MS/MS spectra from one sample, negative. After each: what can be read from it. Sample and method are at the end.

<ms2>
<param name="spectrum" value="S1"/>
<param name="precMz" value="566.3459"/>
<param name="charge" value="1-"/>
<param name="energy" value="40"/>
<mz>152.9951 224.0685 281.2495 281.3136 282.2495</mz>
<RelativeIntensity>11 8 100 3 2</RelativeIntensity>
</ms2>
The ion is C27H53NO9P-. A better scan would help confirm this. Retention 5.2 min.

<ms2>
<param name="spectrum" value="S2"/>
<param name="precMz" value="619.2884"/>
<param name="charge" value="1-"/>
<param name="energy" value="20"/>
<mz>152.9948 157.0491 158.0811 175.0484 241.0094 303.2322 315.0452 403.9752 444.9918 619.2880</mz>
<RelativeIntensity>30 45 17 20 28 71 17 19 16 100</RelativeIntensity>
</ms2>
C29H48O12P-; most likely C29H49O12P as [M-H]-. No structure assigned. Retention 3.8 min.

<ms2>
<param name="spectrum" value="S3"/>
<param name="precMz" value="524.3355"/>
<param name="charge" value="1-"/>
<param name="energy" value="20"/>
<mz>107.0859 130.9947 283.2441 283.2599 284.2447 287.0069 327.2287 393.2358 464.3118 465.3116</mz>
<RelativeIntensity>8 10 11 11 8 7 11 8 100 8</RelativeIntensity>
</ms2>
Tentative composition C25H51NO8P-. Estimated probability 0.59. Retention 4.6 min.
Peak formulas, by exact mass: 464.3118 = C23H47NO6P-; 327.2287 = C15H36O5P-; 107.0859 = C8H11-

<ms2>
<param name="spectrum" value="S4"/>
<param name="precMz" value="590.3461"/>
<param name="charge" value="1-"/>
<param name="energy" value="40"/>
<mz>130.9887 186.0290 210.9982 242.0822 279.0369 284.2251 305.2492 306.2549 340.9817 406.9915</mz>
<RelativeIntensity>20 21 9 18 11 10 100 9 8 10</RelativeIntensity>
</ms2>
Tentative composition C29H53NO9P-. Retention 4.5 min.

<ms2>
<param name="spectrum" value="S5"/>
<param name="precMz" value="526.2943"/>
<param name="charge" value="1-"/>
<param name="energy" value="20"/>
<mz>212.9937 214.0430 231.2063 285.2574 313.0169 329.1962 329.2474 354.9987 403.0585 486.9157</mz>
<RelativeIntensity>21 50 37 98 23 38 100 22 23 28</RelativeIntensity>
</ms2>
Probably LPE 22:5, C27H46NO7P, as [M-H]-. Estimated probability 0.75. Retention 5.0 min.
Peak formulas, by exact mass: 329.2474 = C22H33O2-; 285.2574 = C21H33-

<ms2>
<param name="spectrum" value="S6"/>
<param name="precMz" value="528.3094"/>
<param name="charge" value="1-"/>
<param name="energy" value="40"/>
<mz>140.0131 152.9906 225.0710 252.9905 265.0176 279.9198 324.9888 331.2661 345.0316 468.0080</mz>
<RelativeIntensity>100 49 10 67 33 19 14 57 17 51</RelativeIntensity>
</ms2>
Tentatively the lipid LPE 22:4 (C27H48NO7P, [M-H]-). Retention 4.9 min.

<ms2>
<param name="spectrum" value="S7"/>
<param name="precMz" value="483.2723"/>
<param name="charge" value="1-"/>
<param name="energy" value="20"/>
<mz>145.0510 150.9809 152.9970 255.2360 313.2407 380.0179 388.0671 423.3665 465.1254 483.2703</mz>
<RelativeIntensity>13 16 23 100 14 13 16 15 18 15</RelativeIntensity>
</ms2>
Tentative composition C22H44O9P-. Much of the strong signal is not assigned to this ion. Retention 4.6 min.

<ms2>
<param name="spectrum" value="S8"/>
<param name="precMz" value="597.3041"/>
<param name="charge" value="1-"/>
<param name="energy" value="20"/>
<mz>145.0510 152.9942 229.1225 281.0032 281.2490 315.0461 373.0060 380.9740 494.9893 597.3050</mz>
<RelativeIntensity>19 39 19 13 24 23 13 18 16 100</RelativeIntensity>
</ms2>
Tentative composition C27H50O12P-. This spectrum alone may not be enough to confirm it. Retention 4.5 min.

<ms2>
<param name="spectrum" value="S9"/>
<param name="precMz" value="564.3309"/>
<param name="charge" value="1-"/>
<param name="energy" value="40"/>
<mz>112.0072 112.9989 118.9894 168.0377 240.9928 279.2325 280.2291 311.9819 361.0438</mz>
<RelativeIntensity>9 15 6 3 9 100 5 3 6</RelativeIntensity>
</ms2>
Tentatively the lipid LPC 18:2 (C26H50NO7P, [M+HCOO]-). Estimated probability 0.52. Retention 4.2 min.
Peak formulas, by exact mass: 279.2325 = C18H31O2-; 118.9894 = C3H4O3P-

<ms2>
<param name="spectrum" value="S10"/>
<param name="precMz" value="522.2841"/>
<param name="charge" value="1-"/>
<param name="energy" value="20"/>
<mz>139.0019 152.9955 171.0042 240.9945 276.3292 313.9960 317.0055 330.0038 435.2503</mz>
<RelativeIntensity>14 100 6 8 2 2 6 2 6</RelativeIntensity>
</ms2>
Tentative composition C24H45NO9P-. Class: Glycerophospholipids. A better scan would help confirm this. Estimated probability 0.83. Retention 4.6 min.
Peak formulas, by exact mass: 435.2503 = C21H40O7P-; 152.9955 = C3H6O5P-

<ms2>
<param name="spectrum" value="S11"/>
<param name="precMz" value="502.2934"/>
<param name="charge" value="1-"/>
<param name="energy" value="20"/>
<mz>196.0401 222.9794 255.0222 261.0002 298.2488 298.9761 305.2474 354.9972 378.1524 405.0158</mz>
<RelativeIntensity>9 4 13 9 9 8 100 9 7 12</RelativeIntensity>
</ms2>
Probably LPE 20:3, C25H46NO7P, as [M-H]-. Estimated probability 0.77. Retention 4.7 min.
Peak formulas, by exact mass: 305.2474 = C20H33O2-

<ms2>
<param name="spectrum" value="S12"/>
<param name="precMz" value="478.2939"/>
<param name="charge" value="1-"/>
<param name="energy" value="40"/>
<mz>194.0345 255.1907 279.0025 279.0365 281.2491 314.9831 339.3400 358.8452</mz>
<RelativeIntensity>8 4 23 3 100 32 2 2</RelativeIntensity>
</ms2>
Tentative composition C23H45NO7P-. Retention 4.9 min.

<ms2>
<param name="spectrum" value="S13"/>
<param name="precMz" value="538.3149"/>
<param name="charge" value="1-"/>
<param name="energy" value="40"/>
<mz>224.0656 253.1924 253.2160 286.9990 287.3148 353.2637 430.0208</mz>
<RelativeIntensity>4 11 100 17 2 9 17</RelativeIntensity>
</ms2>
Tentatively the lipid LPC 16:1 (C24H48NO7P, [M+HCOO]-). Estimated probability 0.52. Retention 4.5 min.
Peak formulas, by exact mass: 253.2160 = C16H29O2-; 253.1924 = C12H30O3P-

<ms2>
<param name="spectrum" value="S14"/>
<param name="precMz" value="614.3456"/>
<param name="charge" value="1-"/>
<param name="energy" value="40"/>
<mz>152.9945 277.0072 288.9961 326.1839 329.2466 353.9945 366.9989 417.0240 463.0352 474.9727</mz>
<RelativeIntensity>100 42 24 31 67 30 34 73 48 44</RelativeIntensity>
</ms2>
Tentative composition C31H53NO9P-. A better scan would help confirm this. Much of the strong signal is not assigned to this ion. Retention 4.2 min.

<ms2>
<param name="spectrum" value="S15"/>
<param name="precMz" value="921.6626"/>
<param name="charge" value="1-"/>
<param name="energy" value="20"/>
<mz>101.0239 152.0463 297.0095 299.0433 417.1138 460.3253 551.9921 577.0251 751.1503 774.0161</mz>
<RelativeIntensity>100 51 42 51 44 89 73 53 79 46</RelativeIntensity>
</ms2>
Possibly a dimer of the ion at 460.3253. No confident formula. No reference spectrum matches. Retention 3.7 min.

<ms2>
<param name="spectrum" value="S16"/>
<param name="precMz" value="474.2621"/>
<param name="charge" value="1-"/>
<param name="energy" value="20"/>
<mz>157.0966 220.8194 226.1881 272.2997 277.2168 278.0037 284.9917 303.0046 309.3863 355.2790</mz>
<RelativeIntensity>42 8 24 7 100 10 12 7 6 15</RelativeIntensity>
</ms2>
Tentatively the lipid LPE 18:3 (C23H42NO7P, [M-H]-). Estimated probability 0.64. Retention 3.9 min.
Peak formulas, by exact mass: 277.2168 = C18H29O2-

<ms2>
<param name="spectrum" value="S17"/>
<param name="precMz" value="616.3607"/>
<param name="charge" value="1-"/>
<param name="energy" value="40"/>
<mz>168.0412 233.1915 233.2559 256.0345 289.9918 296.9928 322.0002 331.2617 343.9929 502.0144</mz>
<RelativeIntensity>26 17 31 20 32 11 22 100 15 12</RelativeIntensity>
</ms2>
Tentative composition C31H55NO9P-. Retention 4.9 min.

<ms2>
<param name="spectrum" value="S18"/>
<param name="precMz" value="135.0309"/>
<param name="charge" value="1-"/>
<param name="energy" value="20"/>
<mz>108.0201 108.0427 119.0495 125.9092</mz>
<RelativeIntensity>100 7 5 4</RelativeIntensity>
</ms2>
Tentative composition C5H3N4O-. Estimated probability 0.71. Retention 4.2 min.
Peak formulas, by exact mass: 108.0201 = C4H2N3O-
Candidates for C5H4N4O [M-H]-, with the chance of each: Allopurinol, Oc1ncnc2n[nH]cc12 (0.36); something else (0.64)

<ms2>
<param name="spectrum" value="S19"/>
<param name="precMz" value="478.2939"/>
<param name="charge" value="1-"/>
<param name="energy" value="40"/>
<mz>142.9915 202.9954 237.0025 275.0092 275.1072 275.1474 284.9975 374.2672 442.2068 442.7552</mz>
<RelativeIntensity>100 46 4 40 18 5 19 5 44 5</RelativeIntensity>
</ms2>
Tentative composition C23H45NO7P-. A better scan would help confirm this. Much of the strong signal is not assigned to this ion. Retention 4.4 min.

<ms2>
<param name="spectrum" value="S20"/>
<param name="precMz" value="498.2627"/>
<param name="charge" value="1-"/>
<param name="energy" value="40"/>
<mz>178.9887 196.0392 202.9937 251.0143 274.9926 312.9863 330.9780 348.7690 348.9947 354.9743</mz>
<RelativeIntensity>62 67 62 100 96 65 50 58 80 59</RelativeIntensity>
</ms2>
Tentative composition C25H41NO7P-. A better scan would help confirm this. Much of the strong signal is not assigned to this ion. Retention 3.6 min.

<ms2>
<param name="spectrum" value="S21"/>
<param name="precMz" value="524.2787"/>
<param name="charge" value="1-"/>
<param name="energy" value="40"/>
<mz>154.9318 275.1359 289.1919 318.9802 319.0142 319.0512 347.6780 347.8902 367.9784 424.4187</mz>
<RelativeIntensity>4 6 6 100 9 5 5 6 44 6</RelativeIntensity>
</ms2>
Tentative composition C30H34N7O2-. Much of the strong signal is not assigned to this ion. Retention 4.0 min.

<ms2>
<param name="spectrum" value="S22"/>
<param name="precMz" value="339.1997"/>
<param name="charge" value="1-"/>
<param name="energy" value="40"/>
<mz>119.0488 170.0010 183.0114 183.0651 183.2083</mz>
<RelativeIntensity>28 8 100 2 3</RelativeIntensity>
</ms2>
Candidate ion formulas, none certain: C19H31O3S- (60% of fragment height). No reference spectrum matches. Retention 4.8 min.

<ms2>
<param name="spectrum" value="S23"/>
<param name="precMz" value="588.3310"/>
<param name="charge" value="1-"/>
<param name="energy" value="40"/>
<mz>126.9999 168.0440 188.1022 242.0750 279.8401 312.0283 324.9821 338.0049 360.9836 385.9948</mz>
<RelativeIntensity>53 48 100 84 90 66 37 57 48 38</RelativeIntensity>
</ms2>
Tentative composition C29H51NO9P-. Much of the strong signal is not assigned to this ion. Retention 4.1 min.

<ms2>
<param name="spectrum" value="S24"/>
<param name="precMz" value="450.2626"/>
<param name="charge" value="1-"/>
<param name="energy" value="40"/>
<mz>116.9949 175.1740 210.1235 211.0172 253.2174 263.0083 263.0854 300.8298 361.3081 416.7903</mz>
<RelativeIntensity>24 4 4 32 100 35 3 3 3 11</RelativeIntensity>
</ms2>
Probably LPE 16:1, C21H42NO7P, as [M-H]-. Retention 4.0 min.

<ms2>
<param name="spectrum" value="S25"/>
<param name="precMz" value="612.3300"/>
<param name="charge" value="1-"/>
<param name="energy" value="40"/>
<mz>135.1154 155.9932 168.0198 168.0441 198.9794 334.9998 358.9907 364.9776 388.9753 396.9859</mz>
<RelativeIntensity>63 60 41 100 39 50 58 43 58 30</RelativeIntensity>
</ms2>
Tentative composition C31H51NO9P-. A better scan would help confirm this. Retention 4.2 min.

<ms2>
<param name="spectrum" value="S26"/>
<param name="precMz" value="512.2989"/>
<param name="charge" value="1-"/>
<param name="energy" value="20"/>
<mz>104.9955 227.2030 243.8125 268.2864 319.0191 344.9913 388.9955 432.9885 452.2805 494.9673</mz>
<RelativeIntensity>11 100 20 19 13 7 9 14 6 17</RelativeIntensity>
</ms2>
Tentative composition C23H47NO9P-. Retention 3.7 min.

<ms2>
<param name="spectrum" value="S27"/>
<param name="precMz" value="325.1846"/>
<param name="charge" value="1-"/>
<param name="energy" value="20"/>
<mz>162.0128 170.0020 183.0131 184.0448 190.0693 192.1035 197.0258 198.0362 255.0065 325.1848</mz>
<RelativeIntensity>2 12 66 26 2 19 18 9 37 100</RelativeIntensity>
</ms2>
Tentative composition C18H29O3S-. This spectrum alone may not be enough to confirm it. Retention 3.8 min.

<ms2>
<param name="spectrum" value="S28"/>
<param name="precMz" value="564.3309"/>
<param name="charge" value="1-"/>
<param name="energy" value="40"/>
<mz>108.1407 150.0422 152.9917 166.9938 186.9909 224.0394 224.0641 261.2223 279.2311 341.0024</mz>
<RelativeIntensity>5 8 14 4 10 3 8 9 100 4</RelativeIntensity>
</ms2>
C27H51NO9P-; most likely C26H50NO7P as [M+HCOO]-. No structure assigned. Class: Glycerophospholipids. Estimated probability 0.89. Retention 4.7 min.
Peak formulas, by exact mass: 279.2311 = C18H31O2-; 261.2223 = C18H29O-

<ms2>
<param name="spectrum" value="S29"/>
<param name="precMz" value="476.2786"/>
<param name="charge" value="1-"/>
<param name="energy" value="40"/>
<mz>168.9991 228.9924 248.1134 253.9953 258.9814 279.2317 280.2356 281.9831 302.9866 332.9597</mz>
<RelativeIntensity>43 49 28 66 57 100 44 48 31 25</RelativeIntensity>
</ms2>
Tentatively the lipid LPE 18:2 (C23H44NO7P, [M-H]-). Retention 4.3 min.

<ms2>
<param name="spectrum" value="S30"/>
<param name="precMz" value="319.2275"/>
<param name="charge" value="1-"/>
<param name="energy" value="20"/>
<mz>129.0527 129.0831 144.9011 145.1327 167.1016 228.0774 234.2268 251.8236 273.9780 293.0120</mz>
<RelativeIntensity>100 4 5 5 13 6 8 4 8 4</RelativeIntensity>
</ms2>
Tentative composition C20H31O3-. Much of the strong signal is not assigned to this ion. Retention 3.9 min.

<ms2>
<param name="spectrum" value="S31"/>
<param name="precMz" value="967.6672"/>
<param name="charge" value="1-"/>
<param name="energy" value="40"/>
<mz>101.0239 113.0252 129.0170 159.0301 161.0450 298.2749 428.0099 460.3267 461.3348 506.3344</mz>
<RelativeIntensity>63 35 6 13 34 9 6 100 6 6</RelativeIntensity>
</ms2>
No confident formula. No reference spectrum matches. Retention 3.8 min.

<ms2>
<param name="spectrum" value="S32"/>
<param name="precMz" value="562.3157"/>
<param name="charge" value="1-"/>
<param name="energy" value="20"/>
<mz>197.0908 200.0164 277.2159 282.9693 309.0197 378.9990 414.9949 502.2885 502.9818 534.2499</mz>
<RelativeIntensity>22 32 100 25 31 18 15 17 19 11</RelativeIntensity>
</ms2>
Tentatively the lipid LPC 18:3 (C26H48NO7P, [M+HCOO]-). Retention 3.9 min.

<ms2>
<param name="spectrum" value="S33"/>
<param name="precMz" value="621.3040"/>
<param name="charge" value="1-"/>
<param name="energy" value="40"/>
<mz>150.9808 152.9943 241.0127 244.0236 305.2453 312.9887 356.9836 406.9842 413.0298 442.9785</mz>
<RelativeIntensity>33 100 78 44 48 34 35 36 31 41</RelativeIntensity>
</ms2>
The ion is C29H50O12P-. A better scan would help confirm this. Much of the strong signal is not assigned to this ion. Retention 4.3 min.

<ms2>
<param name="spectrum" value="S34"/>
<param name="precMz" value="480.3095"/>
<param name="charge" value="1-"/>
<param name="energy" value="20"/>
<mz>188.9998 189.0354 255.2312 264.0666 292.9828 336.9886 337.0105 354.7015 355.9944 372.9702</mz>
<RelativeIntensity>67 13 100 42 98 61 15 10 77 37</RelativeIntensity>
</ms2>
Tentative composition C23H47NO7P-. Much of the strong signal is not assigned to this ion. Retention 4.7 min.

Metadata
MS platform: Agilent 6560 Ion Mobility
Preparation in this study: Cell lysis, methanol protein precipitation, MTBE liquid-liquid extraction with SPLASH LIPIDOMIX; hydrophobic phase analysed by reversed-phase LC-MS (Hypersil GOLD aQ) on Agilent 6560 ion mobility, negative mode.
Run type: pooled QC
Method: negative mode, DDA, reversed phase lipidomics
Run details: material: Kidney; chromatography: Reversed phase; Thermo Hypersil GOLD aQ (100 x 2.1mm,1.9um)
Title: Hypertonic stress promotes intracellular lipid accumulation via glutamine anaplerosis
Accession: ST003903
